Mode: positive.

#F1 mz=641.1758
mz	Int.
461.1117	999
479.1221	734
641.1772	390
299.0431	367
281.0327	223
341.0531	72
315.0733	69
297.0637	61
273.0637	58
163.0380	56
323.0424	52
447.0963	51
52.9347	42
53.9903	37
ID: Neutral losses: C6H10O5 to 479.1221, C6H12O6 to 461.1117. No confident formula. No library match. Elutes at 316 s.

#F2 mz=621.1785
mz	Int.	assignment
459.1255	999	C21H24NaO10+
621.1782	578	C27H34NaO15+ (precursor)
427.1000	135	C20H20NaO9+
323.0728	26
443.1313	23
ID: [M+Na]+ of C27H34O15; a weak lead is 10-Acetoxyoleuropein, COC(=O)C1=COC(OC2OC(CO)C(O)C(O)C2O)C(=CCOC(C)=O)C1CC(=O)OCCc1ccc(O)c(O)c1 or something close to it. Class: Prenol lipids. Elutes at 300 s.
Possible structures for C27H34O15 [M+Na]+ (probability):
  10-Acetoxyoleuropein, COC(=O)C1=COC(OC2OC(CO)C(O)C(O)C2O)C(=CCOC(C)=O)C1CC(=O)OCCc1ccc(O)c(O)c1 0.60
  something else 0.40

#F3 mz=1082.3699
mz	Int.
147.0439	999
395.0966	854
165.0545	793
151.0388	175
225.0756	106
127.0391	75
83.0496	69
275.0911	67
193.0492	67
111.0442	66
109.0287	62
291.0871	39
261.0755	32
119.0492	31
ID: Small ions: 127.0391 C6H7O3+, 111.0442 C6H7O2+, 109.0287 C6H5O2+, 83.0496 C5H7O+. No confident formula. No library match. Elutes at 329 s.

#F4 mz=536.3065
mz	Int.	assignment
177.1636	999	C13H21+
121.1013	174	C9H13+
95.0860	158	C7H11+
337.6734	87
347.8312	52
240.2729	48
69.0707	46	C5H9+
256.1224	45
ID: Ion C25H46NO11+, likely [M+NH4]+ of C25H42O11; structure open. Elutes at 350 s.

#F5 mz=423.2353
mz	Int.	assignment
423.2345	999	C21H36NaO7+ (precursor)
201.0366	223	C6H10NaO6+
203.0521	179	C6H12NaO6+
333.6516	24
68.9563	23
ID: Ion C21H36NaO7+, likely [M+Na]+ of C21H36O7; structure open. Elutes at 349 s.
Possible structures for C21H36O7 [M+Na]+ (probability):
  C=CC(C)(CCC=C(C)C(O)CC=C(C)C)OC1OC(CO)C(O)C(O)C1O 0.35
  C=CC(C)(CCC=C(C)CC(=O)CC(C)C)OC1OC(CO)C(O)C(O)C1O 0.07
  something else 0.58

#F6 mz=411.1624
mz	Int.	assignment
163.0388	999	C9H7O3+
249.1094	403	C12H18NaO4+
411.1621	143	C18H28NaO9+ (precursor)
127.0390	76	C6H7O3+
109.0285	75	C6H5O2+
307.0809	36
181.0492	30
81.0340	26
97.0286	22
ID: Ion formula probably C18H28NaO9+. This ion alone may not settle the call. Elutes at 305 s.

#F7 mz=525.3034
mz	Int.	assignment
525.3026	999	C26H46NaO9+ (precursor)
135.0803	282	C9H11O+
347.2554	277	C20H36NaO3+
345.2388	87	C20H34NaO3+
337.6685	23
486.8726	20
ID: Ion C26H46NaO9+, likely [M+Na]+ of C26H46O9; structure open. Class: Prenol lipids. This scan alone may not settle the call. Elutes at 342 s.

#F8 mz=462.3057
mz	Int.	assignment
149.1323	999	C11H17+
107.0857	668	C8H11+
167.1429	453	C11H19O+
121.1012	260	C9H13+
109.1016	154	C8H13+
93.0702	143	C7H9+
201.1635	98	C15H21+
81.0705	82	C6H9+
145.1011	75	C11H13+
95.0859	72	C7H11+
161.1323	63	C12H17+
85.0291	63	C4H5O2+
145.0492	59	C6H9O4+
159.1174	38
ID: Ion C23H44NO8+, likely [M+NH4]+ of C23H40O8; structure open. Elutes at 309 s.

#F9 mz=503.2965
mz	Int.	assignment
324.2166	999	C18H30NO4+
278.2112	378	C17H28NO2+
151.1115	280	C10H15O+
132.1017	232	C6H14NO2+
86.0969	226	C5H12N+
306.2054	144	C18H28NO3+
333.0805	61
147.1165	54	C11H15+
145.8572	52
260.1998	52	C17H26NO+
94.9376	51
76.0314	45
79.9302	44
ID: Ion formula probably C24H43N2O9+. Elutes at 357 s.

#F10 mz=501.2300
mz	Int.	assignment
501.2309	999	C22H38NaO11+ (precursor)
365.1046	120	C12H22NaO11+
363.0895	74	C12H20NaO11+
339.1745	7
365.1499	6
ID: Ion formula probably C22H38NaO11+. Elutes at 314 s.

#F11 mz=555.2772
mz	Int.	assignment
555.2768	999	C26H44NaO11+ (precursor)
333.0784	281	C11H18NaO10+
335.0944	123	C11H20NaO10+
216.8089	6
152.1170	6
ID: Ion formula probably C26H44NaO11+. Elutes at 340 s.

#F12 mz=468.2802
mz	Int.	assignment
157.1586	999	C10H21O+
83.0860	581	C6H11+
115.0391	523	C5H7O3+
73.0290	516	C3H5O2+
97.0287	462	C5H5O2+
85.0288	341	C4H5O2+
145.0493	299	C6H9O4+
127.0389	236	C6H7O3+
57.0706	215	C4H9+
133.0496	144	C5H9O4+
69.0341	122	C4H5O+
57.0342	111	C3H5O+
69.0706	83	C5H9+
97.1016	74	C7H13+
ID: [M+NH4]+ of C21H38O10; a weak lead is CC(C)=CCCC(C)CCOC1OC(COC2OCC(O)C(O)C2O)C(O)C(O)C1O or something close to it. Elutes at 344 s.
Possible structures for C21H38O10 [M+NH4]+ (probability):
  CC(C)=CCCC(C)CCOC1OC(COC2OCC(O)C(O)C2O)C(O)C(O)C1O 0.18
  something else 0.82

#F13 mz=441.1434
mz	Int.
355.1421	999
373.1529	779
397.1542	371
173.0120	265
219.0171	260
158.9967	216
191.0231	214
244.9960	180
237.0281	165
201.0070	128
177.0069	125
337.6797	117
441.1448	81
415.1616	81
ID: Neutral losses: CO2 to 397.1542, C3H2O3 to 355.1421. No confident formula. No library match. Elutes at 361 s.

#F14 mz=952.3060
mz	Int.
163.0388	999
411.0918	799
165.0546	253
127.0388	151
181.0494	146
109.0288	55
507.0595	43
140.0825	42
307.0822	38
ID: Small ions: 127.0388 C6H7O3+, 109.0288 C6H5O2+. No confident formula. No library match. Elutes at 327 s.

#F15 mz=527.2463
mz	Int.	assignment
527.2454	999	C24H40NaO11+ (precursor)
289.0526	697	C9H14NaO9+
287.0369	414	C9H12NaO9+
483.2554	158	C23H40NaO9+
279.1920	126	C15H28NaO3+
263.1977	54	C15H28NaO2+
243.0473	50	C8H12NaO7+
261.1812	48
245.0622	45	C8H14NaO7+
441.2440	44
478.2153	29
335.0929	25
503.4035	20
443.4634	18
ID: Ion C24H40NaO11+, likely [M+Na]+ of C24H40O11; structure open. Elutes at 307 s.

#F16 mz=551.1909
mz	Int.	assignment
165.0543	999	C9H9O3+
121.0647	456	C8H9O+
477.1523	209
371.1104	89
509.1783	86
413.1179	46
535.8277	44
167.8900	30
203.0748	26
ID: Ion formula probably C30H31O10+. Elutes at 336 s.

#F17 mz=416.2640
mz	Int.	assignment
209.1533	999	C13H21O2+
191.1427	609	C13H19O+
151.1116	171	C10H15O+
163.1478	81	C12H19+
109.1014	63	C8H13+
173.1324	58	C13H17+
95.0858	57	C7H11+
149.1324	50	C11H17+
125.0962	46	C8H13O+
121.1011	46	C9H13+
147.1167	40	C11H15+
107.0858	40	C8H11+
133.1011	35
135.0803	30
ID: Ion C21H38NO7+, likely [M+NH4]+ of C21H34O7; structure open. Elutes at 283 s.

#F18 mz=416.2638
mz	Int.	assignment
191.1428	999	C13H19O+
173.1326	199	C13H17+
135.0806	103	C9H11O+
123.0802	93	C8H11O+
325.0892	61
146.8375	57
379.9987	55
91.9270	53
ID: Ion formula probably C21H38NO7+. Elutes at 314 s.
Possible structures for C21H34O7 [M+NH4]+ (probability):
  CC(=O)OC1C(O)C2C(C)(C)CCC(O)C2(C)C2(O)C(=O)CC(C)(C)OC12C 0.12
  CC(=O)OC1C(O)C2(C)OC(C)(C)CC(=O)C2(O)C2(C)C(O)CCC(C)(C)C12 0.06
  Cc1cc(C(C)CC(=O)OC(O)COCCOCCO)cc(C(C)(C)C)c1O 0.04
  something else 0.78

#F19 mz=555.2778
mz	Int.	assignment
555.2767	999	C26H44NaO11+ (precursor)
335.0942	438	C11H20NaO10+
333.0786	230	C11H18NaO10+
ID: The ion is C26H44NaO11+. Elutes at 360 s.

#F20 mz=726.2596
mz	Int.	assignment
163.0388	999	C9H7O3+
411.0918	485	C18H19O11+
181.0493	105	C9H9O4+
127.0393	99	C6H7O3+
85.0289	83	C4H5O2+
307.0832	50
71.0498	49	C4H7O+
135.0802	41	C9H11O+
109.0289	27
519.9478	24
97.0286	23
129.0542	22
542.0883	22
577.8793	20
ID: Ion formula probably C33H44NO17+. Elutes at 337 s.

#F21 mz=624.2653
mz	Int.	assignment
147.0439	999	C9H7O2+
309.0958	262	C15H17O7+
85.0289	139	C4H5O2+
129.0545	110	C6H9O3+
71.0498	96	C4H7O+
337.6590	70
302.8280	53
162.8564	52
224.0006	47
191.9629	47
170.0454	45	C7H8NO4+
73.9090	42
50.9305	41
ID: Ion C30H42NO13+, likely [M+NH4]+ of C30H38O13; structure open. Elutes at 341 s.

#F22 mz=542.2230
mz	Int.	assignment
165.0544	999	C9H9O3+
151.0388	797	C8H7O3+
225.0753	619	C11H13O5+
193.0493	462	C10H9O4+
121.0649	141	C8H9O+
271.0963	107	C16H15O4+
123.0441	90	C7H7O2+
95.0495	70	C6H7O+
331.1170	55	C18H19O6+
207.0650	47	C11H11O4+
147.0438	38
175.0387	33
183.0650	27
211.0597	26
ID: [M+NH4]+ of C25H32O12; a weak lead is Ligstroside, CC=C1C(OC2OC(CO)C(O)C(O)C2O)OC=C(C(=O)OC)C1CC(=O)OCCc1ccc(O)cc1 or something close to it. Class: Prenol lipids. Elutes at 320 s.
Possible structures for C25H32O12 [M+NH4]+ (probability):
  Ligstroside, CC=C1C(OC2OC(CO)C(O)C(O)C2O)OC=C(C(=O)OC)C1CC(=O)OCCc1ccc(O)cc1 0.24
  CC=C1C(OC2OC(CO)C(O)C(O)C2O)OC=C(C(=O)OC)C1CC(=O)Oc1ccc(CCO)cc1 0.09
  something else 0.67

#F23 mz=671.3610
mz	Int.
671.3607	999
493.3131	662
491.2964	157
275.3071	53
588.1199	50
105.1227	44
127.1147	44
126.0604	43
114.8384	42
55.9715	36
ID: Neutral losses: C6H12O6 to 491.2964. Tentative formulas, best first: C38H55O8S+ (score 0.25, explains 52%). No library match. Elutes at 336 s.

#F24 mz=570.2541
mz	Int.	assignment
165.0544	999	C9H9O3+
151.0390	237	C8H7O3+
193.0501	128	C10H9O4+
121.0654	119	C8H9O+
225.0761	80	C11H13O5+
271.0953	61	C16H15O4+
159.8706	33
203.2539	32
207.0639	31
ID: Ion C27H40NO12+, likely [M+NH4]+ of C27H36O12; structure open. Elutes at 308 s.
Possible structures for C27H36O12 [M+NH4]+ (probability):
  CC=C1C(OC2CC(CO)C(O)C(O)C2O)OC=C(C(=O)OC)C1CC(=O)OCC(OC)c1ccc(O)cc1 (in silico) 0.09
  CC=C1C(OC2CC(CO)C(O)C(O)C2O)OC=C(C(=O)OC)C1CC(=O)OCCc1ccc(OC)c(O)c1 (in silico) 0.04
  something else 0.87

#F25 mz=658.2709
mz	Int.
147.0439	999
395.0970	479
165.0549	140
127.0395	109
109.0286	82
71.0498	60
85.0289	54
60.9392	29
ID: Tentative formulas, best first: C30H44NO15+ (score 0.50, explains 71%). The first would be C30H40O15 as [M+NH4]+. Under C30H44NO15+: assigned ions: 395.0970 C18H19O10+, 165.0549 C9H9O3+, 147.0439 C9H7O2+, 127.0395 C6H7O3+, 109.0286 C6H5O2+, 85.0289 C4H5O2+, 71.0498 C4H7O+. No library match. Elutes at 355 s.

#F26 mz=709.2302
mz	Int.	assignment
709.2288	999	C31H42NaO17+ (precursor)
363.0884	351
365.1060	306	C12H22NaO11+
385.1250	302	C19H22NaO7+
547.1795	251
369.1299	157	C19H22NaO6+
353.0988	136	C18H18NaO6+
631.5587	74
316.2637	73
535.1167	71
483.8849	63
184.1988	61
185.0418	60	C6H10NaO5+
336.4103	59
ID: The ion is C31H42NaO17+. Elutes at 296 s.

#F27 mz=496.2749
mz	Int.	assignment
81.0704	999	C6H9+
137.1324	527	C10H17+
145.0494	499	C6H9O4+
85.0289	438	C4H5O2+
127.0390	222	C6H7O3+
163.0598	197	C6H11O5+
95.0859	160	C7H11+
97.0288	98	C5H5O2+
91.0394	38
325.1123	37
109.0286	33
57.0705	25
69.0705	20
ID: [M+NH4]+ of C22H38O11; a weak lead is Jasminoside N, CC(C)=CCCC(C)=CCOC1OC(COC2OC(CO)C(O)C(O)C2O)C(O)C(O)C1O or something close to it. Class: Prenol lipids. Elutes at 314 s.
Possible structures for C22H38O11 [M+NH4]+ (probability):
  Jasminoside N, CC(C)=CCCC(C)=CCOC1OC(COC2OC(CO)C(O)C(O)C2O)C(O)C(O)C1O 0.12
  C=CC(C)(CCC=C(C)C)OC1OC(CO)C(OC2OC(CO)C(O)C(O)C2O)C(O)C1O 0.09
  CC(C)=CCCC(C)=CCOC1OC(CO)C(OC2OC(CO)C(O)C(O)C2O)C(O)C1O 0.06
  C=CC(C)(CCC=C(C)C)OC1OC(COC2OC(CO)C(O)C(O)C2O)C(O)C(O)C1O (in silico) 0.03
  something else 0.70

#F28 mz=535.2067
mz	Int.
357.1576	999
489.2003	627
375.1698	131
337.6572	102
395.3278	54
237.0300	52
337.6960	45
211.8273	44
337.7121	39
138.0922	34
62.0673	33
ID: Neutral losses: CH2O2 to 489.2003. Tentative formulas, best first: C29H31N2O8+ (score 0.67, explains 61%). The first would be C29H30N2O8 as [M+H]+. Under C29H31N2O8+: main product ions: 489.2003 C28H29N2O6+, 375.1698 C23H23N2O3+. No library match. Elutes at 344 s.

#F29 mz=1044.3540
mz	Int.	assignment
163.0387	999	C9H7O3+
325.0914	379	C15H17O8+
181.0493	311	C9H9O4+
223.0599	117	C11H11O5+
241.0701	109	C11H13O6+
191.0335	65	C10H7O4+
209.0437	54	C10H9O5+
83.0495	42	C5H7O+
111.0443	42	C6H7O2+
301.0700	32
670.7986	32
636.2286	30
139.0392	29
261.2052	26
ID: Ion C46H62NO26+, likely [M+NH4]+ of C46H58O26; structure open. This scan alone may not settle the call. Elutes at 281 s.

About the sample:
Sample origin: Osmanthus fragrans
Mass spectrometer: Orbitrap Fusion
This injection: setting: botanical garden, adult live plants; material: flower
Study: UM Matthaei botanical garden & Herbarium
Tags: Plant peptides
